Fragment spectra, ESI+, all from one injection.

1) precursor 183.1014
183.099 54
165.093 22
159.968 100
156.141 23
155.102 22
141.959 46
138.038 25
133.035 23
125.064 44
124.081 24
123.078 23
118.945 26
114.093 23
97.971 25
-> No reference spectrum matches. No confident formula. Retention 123 s.

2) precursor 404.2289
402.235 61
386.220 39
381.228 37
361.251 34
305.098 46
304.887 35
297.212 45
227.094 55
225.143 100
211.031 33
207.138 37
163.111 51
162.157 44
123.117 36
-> Ion formula probably C19H34NO8+. This scan alone may not settle the call. Retention 148 s.

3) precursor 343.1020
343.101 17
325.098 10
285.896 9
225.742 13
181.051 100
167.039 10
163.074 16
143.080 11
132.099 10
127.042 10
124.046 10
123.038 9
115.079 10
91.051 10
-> Ion formula probably C15H19O9+. This scan alone may not settle the call. (p = 0.82). Retention 176 s.
Peak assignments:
  343.101 C15H19O9+ precursor
  181.051 C9H9O4+ (loss of C6H10O5)
  163.074 C10H11O2+ (loss of C5H8O7)

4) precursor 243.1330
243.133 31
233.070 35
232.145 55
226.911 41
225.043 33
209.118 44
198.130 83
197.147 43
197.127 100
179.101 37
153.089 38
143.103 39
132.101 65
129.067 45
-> Ion formula C11H19N2O4+; adduct and structure open. This scan alone may not settle the call. Retention 144 s.

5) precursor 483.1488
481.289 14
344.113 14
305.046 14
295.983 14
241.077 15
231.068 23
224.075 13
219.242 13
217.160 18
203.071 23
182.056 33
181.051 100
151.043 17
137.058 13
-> Ion formula probably C22H27O12+. Another ion of the same compound would help confirm this. Retention 177 s.

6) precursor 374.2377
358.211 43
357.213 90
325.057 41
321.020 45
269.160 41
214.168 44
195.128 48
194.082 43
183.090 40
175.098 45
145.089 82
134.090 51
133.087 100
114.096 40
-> Ion formula probably C15H36NO9+. The call may need more than this one scan. Retention 138 s.

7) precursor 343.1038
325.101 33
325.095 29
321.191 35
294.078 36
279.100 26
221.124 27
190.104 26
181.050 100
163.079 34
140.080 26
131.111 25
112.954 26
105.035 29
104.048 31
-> Ion formula probably C15H19O9+. This scan alone may not settle the call. Some main peaks are unassigned, so the spectrum may be mixed. Retention 180 s.

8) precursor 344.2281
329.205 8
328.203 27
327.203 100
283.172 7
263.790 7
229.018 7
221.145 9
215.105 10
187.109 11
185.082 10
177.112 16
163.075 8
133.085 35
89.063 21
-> [M+NH4]+ of C14H30O8: heptaethylene glycol, OCCOCCOCCOCCOCCOCCOCCO. This scan alone may not settle the call. (p = 0.90). Retention 143 s.
Peak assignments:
  327.203 C14H31O8+ (loss of NH3)
  185.082 C9H13O4+ (loss of C5H21NO4)
  177.112 C8H17O4+ from *CCOCCOCCOCCO
  163.075 C10H11O2+ (loss of C4H23NO6)
  133.085 C6H13O3+ from *CCOCCOCCO
Ranked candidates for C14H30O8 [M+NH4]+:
  heptaethylene glycol, OCCOCCOCCOCCOCCOCCOCCO (0.90)
  none of these (0.10)

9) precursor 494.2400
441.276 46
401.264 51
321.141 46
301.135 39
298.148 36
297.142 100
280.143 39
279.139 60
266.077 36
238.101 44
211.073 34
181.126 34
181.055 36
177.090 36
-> Ion formula probably C25H36NO9+. This scan alone may not settle the call. (p = 0.79). Retention 176 s.
Peak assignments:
  211.073 C14H11O2+
  177.090 C11H13O2+

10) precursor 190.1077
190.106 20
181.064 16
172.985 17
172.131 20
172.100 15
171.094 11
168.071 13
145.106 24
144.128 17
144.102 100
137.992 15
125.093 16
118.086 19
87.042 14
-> Ion formula C8H16NO4+; adduct and structure open. Retention 132 s.

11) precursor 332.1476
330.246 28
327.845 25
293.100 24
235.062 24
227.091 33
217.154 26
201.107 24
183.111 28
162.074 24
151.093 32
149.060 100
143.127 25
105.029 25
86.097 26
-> Ion formula probably C18H22NO5+. This scan alone may not settle the call. Some main peaks are unassigned, so the spectrum may be mixed. Retention 151 s.

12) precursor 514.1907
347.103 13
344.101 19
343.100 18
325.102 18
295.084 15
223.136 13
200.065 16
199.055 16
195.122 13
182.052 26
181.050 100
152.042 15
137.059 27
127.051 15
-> Ion formula probably C23H32NO12+. (p = 0.57). Retention 177 s.
Peak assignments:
  343.100 C15H19O9+ (loss of C8H13NO3)
  195.122 C8H19O5+
  181.050 C9H9O4+
  137.059 C8H9O2+
Ranked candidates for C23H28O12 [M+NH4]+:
  COc1cc(CO)ccc1OC1OC(COC(=O)c2cc(OC)c(O)c(OC)c2)C(O)C(O)C1O (0.05)
  COc1cc(C(=O)OCC2OC(OCCc3ccc(O)c(O)c3)C(O)C(O)C2O)cc(OC)c1O (0.04)
  COc1cc(COC2OC(COC(=O)c3c(OC)ccc(O)c3OC)C(O)C(O)C2O)ccc1O (0.03)
  COc1cc(C(=O)OCC2OC(Oc3cc(CCO)ccc3O)C(O)C(O)C2O)cc(OC)c1O (0.03)
  none of these (0.85)

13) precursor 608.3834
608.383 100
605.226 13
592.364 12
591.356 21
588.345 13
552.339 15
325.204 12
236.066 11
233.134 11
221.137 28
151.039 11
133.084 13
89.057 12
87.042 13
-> Ion formula probably C26H58NO14+. This scan alone may not settle the call. Retention 179 s.

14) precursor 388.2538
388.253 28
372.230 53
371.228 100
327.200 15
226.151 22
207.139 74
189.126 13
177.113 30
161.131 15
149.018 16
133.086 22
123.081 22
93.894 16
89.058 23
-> Likely Octaethylene glycol, OCCOCCOCCOCCOCCOCCOCCOCCO (C16H34O9, [M+NH4]+). This scan alone may not settle the call. (p = 0.78). Retention 150 s.
Peak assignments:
  388.253 C16H38NO9+ precursor
  371.228 C16H35O9+ (loss of NH3)
  327.200 C14H31O8+ from *OCCOCCOCCOCCOCCOCCOCCO
  207.139 C13H19O2+ (loss of C3H19NO7)
  189.126 C13H17O+ (loss of C3H21NO8)
  177.113 C8H17O4+ from *CCOCCOCCOCCO
  161.131 C12H17+
  133.086 C6H13O3+ from *CCOCCOCCO
  123.081 C8H11O+
  89.058 C4H9O2+ from *CCOCCO
Ranked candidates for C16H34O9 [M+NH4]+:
  Octaethylene glycol, OCCOCCOCCOCCOCCOCCOCCOCCO (0.78)
  none of these (0.22)

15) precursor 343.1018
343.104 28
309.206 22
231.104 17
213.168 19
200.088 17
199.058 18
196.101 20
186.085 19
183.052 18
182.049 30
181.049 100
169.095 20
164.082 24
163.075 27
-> Ion formula probably C15H19O9+. This scan alone may not settle the call. Some main peaks are unassigned, so the spectrum may be mixed. Retention 177 s.

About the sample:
Source: Homo sapiens
Acquired on: maXis
Sample metadata: method: C18 positive ESI, maXis Q-TOF; clinical group: healthy; material: skin swab, Arm; treatment: personal products resumed; time: week 9
Study: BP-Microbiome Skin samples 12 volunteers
